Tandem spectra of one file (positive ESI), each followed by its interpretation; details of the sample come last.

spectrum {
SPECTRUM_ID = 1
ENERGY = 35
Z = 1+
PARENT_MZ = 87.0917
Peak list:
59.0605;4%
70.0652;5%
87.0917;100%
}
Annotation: Likely Piperazine, C1CNCCN1 (C4H10N2, [M+H]+). tR 8.0 min.
Candidates for C4H10N2 [M+H]+, with the chance of each: Piperazine, C1CNCCN1: 0.79; other: 0.21
Fragment ions: 87.0917 precursor; 70.0652 C4H8N+ (loss of NH3); 59.0605 C2H7N2+ (loss of C2H4)

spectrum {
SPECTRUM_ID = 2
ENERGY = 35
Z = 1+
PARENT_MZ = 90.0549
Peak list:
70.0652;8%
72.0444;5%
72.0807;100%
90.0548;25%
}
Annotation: Composition C3H8NO2+; not identified further. tR 8.0 min.

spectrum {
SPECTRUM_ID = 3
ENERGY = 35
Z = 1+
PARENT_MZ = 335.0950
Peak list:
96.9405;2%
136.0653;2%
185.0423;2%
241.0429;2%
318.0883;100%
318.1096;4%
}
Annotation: Composition C11H20NaO10+; not identified further. Another ion of the same compound would help confirm this. Much of the strong signal is not assigned to this ion. tR 7.9 min.

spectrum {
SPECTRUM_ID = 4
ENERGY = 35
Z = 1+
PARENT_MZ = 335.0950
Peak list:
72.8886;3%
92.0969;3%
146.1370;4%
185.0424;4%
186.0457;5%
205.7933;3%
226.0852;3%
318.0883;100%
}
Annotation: Composition C11H20NaO10+; not identified further. Another ion of the same compound would help confirm this. Much of the strong signal is not assigned to this ion. tR 8.0 min.

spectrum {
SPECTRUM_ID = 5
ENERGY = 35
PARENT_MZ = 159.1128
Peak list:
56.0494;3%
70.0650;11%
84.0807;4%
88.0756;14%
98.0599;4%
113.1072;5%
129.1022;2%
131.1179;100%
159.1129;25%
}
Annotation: Likely 4-(2-hydroxyethyl)piperazine-1-carbaldehyde, O=CN1CCN(CCO)CC1 (C7H14N2O2, [M+H]+). tR 8.0 min.
Candidates for C7H14N2O2 [M+H]+, with the chance of each: 4-(2-hydroxyethyl)piperazine-1-carbaldehyde, O=CN1CCN(CCO)CC1: 0.74; 1-(2-hydroxyethyl)-3-methylpiperazin-2-one, CC1NCCN(CCO)C1=O: 0.03; other: 0.23
Fragment ions: 159.1129 precursor; 131.1179 C6H15N2O+ (loss of CO); 113.1072 C6H13N2+ (loss of CH2O2); 98.0599 C5H8NO+ (loss of C2H7NO); 88.0756 C4H10NO+ (loss of C3H5NO); 70.0650 C4H8N+ (loss of C3H7NO2)

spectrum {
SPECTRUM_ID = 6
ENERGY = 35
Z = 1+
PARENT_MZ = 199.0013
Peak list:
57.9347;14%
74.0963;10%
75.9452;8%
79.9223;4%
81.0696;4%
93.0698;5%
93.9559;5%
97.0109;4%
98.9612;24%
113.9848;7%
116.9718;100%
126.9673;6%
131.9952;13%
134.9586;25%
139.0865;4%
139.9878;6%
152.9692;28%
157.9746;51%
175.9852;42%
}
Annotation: Likely inorganic or metal-containing ion. tR 8.0 min.

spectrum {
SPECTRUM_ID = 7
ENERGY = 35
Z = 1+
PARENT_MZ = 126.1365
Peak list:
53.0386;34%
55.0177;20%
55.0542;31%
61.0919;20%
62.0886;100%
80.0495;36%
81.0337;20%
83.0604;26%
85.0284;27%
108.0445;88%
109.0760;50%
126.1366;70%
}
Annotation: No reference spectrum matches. No formula scored well. tR 8.0 min.

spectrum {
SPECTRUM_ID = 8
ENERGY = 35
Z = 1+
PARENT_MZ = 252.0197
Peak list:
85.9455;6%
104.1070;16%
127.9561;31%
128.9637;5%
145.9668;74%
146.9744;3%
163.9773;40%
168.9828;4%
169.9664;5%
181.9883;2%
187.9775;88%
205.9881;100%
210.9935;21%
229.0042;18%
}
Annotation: Likely inorganic or metal-containing ion. tR 7.9 min.

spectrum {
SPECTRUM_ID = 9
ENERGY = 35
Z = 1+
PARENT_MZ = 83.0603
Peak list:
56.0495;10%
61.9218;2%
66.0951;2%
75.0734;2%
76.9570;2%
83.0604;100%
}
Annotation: C4H7N2+; most likely C4H6N2 as [M+H]+. No structure assigned. tR 8.0 min.
Candidates for C4H6N2 [M+H]+, with the chance of each: Fomepizole, Cc1cn[nH]c1: 0.41; 1-Methylimidazole, Cn1ccnc1: 0.14; N-methylpyrazole, Cn1cccn1: 0.05; other: 0.40
Fragment ions: 83.0604 precursor; 56.0495 C3H6N+ (loss of HCN)

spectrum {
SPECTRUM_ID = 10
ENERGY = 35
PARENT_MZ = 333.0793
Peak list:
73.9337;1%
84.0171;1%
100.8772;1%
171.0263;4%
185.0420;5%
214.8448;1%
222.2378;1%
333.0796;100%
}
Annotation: Best ion formula, uncertain: C11H18NaO10+. tR 8.0 min.
Candidates for C11H18O10 [M+Na]+, with the chance of each: O=CC(=O)C(OC1OC(CO)C(O)C(O)C1O)C(O)CO: 0.07; CC(OC(=O)CO)C(=O)OC1OC(CO)C(O)C(O)C1O (in silico): 0.04; other: 0.89
Fragment ions: 333.0796 precursor; 185.0420 C6H10NaO5+; 171.0263 C5H8NaO5+

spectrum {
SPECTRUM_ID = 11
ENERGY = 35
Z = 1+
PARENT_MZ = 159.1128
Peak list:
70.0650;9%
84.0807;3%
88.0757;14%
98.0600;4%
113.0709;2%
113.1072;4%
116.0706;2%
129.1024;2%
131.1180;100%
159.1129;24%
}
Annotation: Likely 4-(2-hydroxyethyl)piperazine-1-carbaldehyde, O=CN1CCN(CCO)CC1 (C7H14N2O2, [M+H]+). Class: Diazinanes. tR 7.9 min.
Candidates for C7H14N2O2 [M+H]+, with the chance of each: 4-(2-hydroxyethyl)piperazine-1-carbaldehyde, O=CN1CCN(CCO)CC1: 0.74; 1-(2-hydroxyethyl)-3-methylpiperazin-2-one, CC1NCCN(CCO)C1=O: 0.03; other: 0.23
Fragment ions: 159.1129 precursor; 131.1180 C6H15N2O+ (loss of CO); 98.0600 C5H8NO+ (loss of C2H7NO); 88.0757 C4H10NO+ (loss of C3H5NO); 70.0650 C4H8N+ (loss of C3H7NO2)

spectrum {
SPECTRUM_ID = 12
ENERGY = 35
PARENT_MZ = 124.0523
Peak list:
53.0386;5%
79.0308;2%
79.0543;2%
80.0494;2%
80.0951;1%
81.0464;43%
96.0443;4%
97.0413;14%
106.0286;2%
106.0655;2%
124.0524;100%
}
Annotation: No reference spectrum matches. No formula scored well. Losses from the precursor: HCN to 97.0413, HNCO to 81.0464. Low-mass fragments fit 96.0443 C5H6NO+, 80.0494 C5H6N+, 79.0543 C6H7+, 53.0386 C4H5+. tR 8.0 min.

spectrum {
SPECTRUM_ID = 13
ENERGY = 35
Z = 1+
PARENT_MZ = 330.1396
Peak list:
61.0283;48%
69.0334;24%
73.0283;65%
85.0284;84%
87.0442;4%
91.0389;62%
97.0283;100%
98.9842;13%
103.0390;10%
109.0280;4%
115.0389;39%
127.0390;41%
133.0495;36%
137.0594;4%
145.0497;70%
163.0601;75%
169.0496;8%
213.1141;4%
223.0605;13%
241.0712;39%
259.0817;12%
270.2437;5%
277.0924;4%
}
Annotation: Tentatively Glcp-(1<->1)-Xylp, OCC1OC(OC2OCC(O)C(O)C2O)C(O)C(O)C1O or a related isomer (C11H20O10, [M+NH4]+). Class: Organooxygen compounds. tR 8.0 min.
Candidates for C11H20O10 [M+NH4]+, with the chance of each: Vicianose, OC1COC(OCC2OC(O)C(O)C(O)C2O)C(O)C1O: 0.14; Glcp-(1<->1)-Xylp, OCC1OC(OC2OCC(O)C(O)C2O)C(O)C(O)C1O: 0.07; Galactose-beta-1,4-xylose, OCC1OC(OC2COC(O)C(O)C2O)C(O)C(O)C1O: 0.07; sambubiose, OCC1OC(O)C(OC2OCC(O)C(O)C2O)C(O)C1O: 0.04; beta-Gal-(1->3)-Ara, OCC1OC(OC2C(O)COC(O)C2O)C(O)C(O)C1O: 0.04; other: 0.64
Fragment ions: 259.0817 C11H15O7+ (loss of H9NO3); 241.0712 C11H13O6+ (loss of H11NO4); 169.0496 C8H9O4+; 163.0601 C6H11O5+; 145.0497 C6H9O4+; 133.0495 C5H9O4+; 127.0390 C6H7O3+; 115.0389 C5H7O3+; 109.0280 C6H5O2+; 103.0390 C4H7O3+; 97.0283 C5H5O2+; 91.0389 C3H7O3+; 87.0442 C4H7O2+; 85.0284 C4H5O2+; 73.0283 C3H5O2+; 69.0334 C4H5O+; 61.0283 C2H5O2+

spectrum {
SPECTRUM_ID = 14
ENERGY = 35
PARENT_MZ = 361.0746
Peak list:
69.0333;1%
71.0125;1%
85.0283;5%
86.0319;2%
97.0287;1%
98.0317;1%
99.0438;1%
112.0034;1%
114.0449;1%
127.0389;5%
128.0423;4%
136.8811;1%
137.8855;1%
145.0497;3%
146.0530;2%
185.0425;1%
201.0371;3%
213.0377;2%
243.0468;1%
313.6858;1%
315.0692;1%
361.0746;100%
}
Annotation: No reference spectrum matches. No formula scored well. Losses from the precursor: CH2O2 to 315.0692, C6H8O6 to 185.0425. Low-mass fragments fit 145.0497 C6H9O4+, 127.0389 C6H7O3+, 112.0034 C4H2NO3+, 99.0438 C5H7O2+, 97.0287 C5H5O2+, 85.0283 C4H5O2+, 71.0125 C3H3O2+, 69.0333 C4H5O+. tR 8.0 min.

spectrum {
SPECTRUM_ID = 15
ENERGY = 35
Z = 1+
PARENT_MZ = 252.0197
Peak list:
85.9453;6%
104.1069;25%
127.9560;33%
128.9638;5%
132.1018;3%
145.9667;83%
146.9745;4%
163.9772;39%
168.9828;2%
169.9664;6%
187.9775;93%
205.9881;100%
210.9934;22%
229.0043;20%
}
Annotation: Likely inorganic or metal-containing ion. tR 8.0 min.

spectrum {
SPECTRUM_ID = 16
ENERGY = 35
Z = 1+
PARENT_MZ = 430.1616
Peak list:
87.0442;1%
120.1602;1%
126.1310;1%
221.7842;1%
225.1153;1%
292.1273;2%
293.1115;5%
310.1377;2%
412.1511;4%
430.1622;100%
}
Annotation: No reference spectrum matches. Tentative formulas, best first: C16H29N3NaO7S+ 0.69. If right, neutral C16H29N3O7S, [M+Na]+. Assuming C16H29N3NaO7S+: fragment formulas: 412.1511 C16H27N3NaO6S+, 310.1377 C12H21N3NaO5+, 293.1115 C12H18N2NaO5+, 292.1273 C12H19N3NaO4+, 225.1153 C9H21O4S+, 87.0442 C4H7O2+. Losses from the precursor: H2O to 412.1511. tR 8.0 min.

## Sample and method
Organism: Homo sapiens
MS platform: Thermo Orbitrap Fusion Lumos Tribrid
Study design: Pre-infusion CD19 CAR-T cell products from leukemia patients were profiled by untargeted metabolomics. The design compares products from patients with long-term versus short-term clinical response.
Material: pre-infusion CD19 CAR-T cells
Method: HILIC positive mode
Clinical group: leukemia
Run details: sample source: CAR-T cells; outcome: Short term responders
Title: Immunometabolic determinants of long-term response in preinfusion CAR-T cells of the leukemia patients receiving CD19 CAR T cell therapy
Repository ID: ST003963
